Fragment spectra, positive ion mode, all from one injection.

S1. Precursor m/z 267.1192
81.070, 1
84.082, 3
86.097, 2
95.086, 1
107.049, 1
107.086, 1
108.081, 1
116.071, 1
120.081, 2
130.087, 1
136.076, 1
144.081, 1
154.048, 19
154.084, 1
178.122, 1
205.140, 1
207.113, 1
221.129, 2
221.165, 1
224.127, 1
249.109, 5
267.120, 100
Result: Mass differences fit H2O to 249.109. Fragments with one fitting formula: 130.087 C6H12NO2+. No confident formula. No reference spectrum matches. RT 3.2 min.

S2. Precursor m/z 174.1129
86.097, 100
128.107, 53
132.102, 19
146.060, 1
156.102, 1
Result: Mass differences fit C2H2O to 132.102, CH2O2 to 128.107. Fragments: 132.102 C6H14NO2+, 128.107 C7H14NO+, 86.097 C5H12N+. Tentatively N-acetyl-l-leucine, CC(=O)NC(CC(C)C)C(=O)O or a related isomer (C8H15NO3, [M+H]+). Likely class: Carboxylic acids and derivatives. RT 3.2 min.
Chance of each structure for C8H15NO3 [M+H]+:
- N-acetyl-l-leucine, CC(=O)NC(CC(C)C)C(=O)O (0.64)
- N-Acetyl-allo-isoleucine, CCC(C)C(NC(C)=O)C(=O)O (0.06)
- N-acetyl-d-norleucine, CCCCC(NC(C)=O)C(=O)O (0.06)
- not listed (0.24)

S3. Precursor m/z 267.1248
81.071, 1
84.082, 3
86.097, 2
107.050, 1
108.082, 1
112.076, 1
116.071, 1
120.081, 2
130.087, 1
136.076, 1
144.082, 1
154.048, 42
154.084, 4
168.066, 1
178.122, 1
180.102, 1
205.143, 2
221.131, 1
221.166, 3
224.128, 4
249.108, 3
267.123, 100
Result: Fragments with one fitting formula: 120.081 C8H10N+, 86.097 C5H12N+, 84.082 C5H10N+. No confident formula. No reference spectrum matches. RT 3.2 min.

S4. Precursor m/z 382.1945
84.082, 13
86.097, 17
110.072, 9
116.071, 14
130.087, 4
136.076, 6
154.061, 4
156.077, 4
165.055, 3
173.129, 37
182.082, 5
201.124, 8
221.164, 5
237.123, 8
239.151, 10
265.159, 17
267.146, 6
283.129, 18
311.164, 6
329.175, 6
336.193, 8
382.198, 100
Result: Fragments with one fitting formula: 154.061 C6H8N3O2+, 130.087 C6H12NO2+, 116.071 C5H10NO2+, 86.097 C5H12N+, 84.082 C5H10N+. No confident formula. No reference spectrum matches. RT 3.2 min.

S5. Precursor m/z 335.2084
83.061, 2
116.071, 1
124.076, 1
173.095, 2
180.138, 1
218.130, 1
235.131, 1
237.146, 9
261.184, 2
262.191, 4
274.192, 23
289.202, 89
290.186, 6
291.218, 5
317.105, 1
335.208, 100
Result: Mass differences fit CH2O2 to 289.202. Tentative formulas, best first: C17H27N4O3+, score 0.84; C16H31O7+, score 0.14. Top candidate: [M+H]+ of C17H26N4O3. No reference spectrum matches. RT 3.2 min.

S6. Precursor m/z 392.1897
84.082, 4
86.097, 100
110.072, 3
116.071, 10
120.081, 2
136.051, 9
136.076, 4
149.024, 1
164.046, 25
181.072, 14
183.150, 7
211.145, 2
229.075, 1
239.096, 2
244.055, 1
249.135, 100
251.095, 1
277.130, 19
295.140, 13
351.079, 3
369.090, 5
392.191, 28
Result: Fragments with one fitting formula: 116.071 C5H10NO2+, 86.097 C5H12N+. No confident formula. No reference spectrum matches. RT 3.2 min.

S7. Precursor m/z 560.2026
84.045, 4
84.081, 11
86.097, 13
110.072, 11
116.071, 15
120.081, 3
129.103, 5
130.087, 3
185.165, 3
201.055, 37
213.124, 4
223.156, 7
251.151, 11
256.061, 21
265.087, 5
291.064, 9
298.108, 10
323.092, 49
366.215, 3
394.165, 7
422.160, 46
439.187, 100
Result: Fragments with one fitting formula: 129.103 C6H13N2O+, 116.071 C5H10NO2+, 86.097 C5H12N+, 84.081 C5H10N+. No confident formula. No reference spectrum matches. RT 3.2 min.

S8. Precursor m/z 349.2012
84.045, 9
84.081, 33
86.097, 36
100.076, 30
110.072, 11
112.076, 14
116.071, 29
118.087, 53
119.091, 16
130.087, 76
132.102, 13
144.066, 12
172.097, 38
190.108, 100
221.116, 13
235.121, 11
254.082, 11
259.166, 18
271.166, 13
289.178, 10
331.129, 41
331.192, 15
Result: Mass differences fit H2O to 331.192. Fragments with one fitting formula: 132.102 C6H14NO2+, 130.087 C6H12NO2+, 118.087 C5H12NO2+, 116.071 C5H10NO2+, 112.076 C6H10NO+, 100.076 C5H10NO+, 86.097 C5H12N+, 84.081 C5H10N+. No confident formula. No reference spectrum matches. RT 3.3 min.

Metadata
Organism: Mus musculus
Acquired on: Q Exactive
Study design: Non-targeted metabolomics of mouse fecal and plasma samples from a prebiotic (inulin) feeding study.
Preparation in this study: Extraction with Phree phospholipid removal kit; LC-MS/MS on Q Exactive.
Treatment: inulin prebiotic
Extract: Phree phospholipid removal kit
Material: feces
Dataset: Plasma and Fecal Samples
